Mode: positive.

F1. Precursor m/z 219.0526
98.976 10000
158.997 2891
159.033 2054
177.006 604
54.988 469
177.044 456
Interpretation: Reads as metal adduct ion. RT 396 s.

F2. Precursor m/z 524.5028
506.492 10000 C33H64NO2+ loss of H2O
236.237 6753 C16H30N+
524.505 1880 C33H66NO3+ (precursor)
488.481 928 C33H62NO+ loss of 2 H2O
254.247 910 C16H32NO+
224.235 471
Interpretation: Probably Cer 33:1;O2, C33H65NO3, as [M+H]+. RT 398 s.

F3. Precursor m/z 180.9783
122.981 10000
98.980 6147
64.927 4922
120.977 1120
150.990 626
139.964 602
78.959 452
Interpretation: Reads as inorganic or metal-containing ion. RT 400 s.

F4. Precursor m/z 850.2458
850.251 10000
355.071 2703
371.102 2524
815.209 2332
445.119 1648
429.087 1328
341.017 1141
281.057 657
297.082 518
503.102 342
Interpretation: Reads as siloxane background ion. RT 404 s.

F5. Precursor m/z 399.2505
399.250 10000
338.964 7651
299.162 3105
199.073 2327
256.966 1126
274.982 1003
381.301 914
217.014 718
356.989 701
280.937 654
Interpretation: Composition C18H40O7P+; not identified further. RT 405 s.

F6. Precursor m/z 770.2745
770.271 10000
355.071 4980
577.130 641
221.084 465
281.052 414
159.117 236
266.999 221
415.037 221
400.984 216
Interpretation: Reads as siloxane background ion. RT 414 s.

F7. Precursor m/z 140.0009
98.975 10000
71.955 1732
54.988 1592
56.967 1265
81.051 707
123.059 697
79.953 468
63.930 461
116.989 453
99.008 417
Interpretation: Reads as inorganic or metal-containing ion. RT 419 s.

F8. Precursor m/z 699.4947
699.490 10000 C37H73NaO8P+ (precursor)
601.514 2153 C37H70NaO4+ loss of H3PO4
579.533 1663 C35H72NaO4+
Interpretation: C37H73NaO8P+; most likely C37H73O8P as [M+Na]+. No structure assigned. Likely class: Glycerophospholipids. RT 423 s.

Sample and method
Sample: method: positive ion mode; material: lipid standards; run type: standard
Dataset: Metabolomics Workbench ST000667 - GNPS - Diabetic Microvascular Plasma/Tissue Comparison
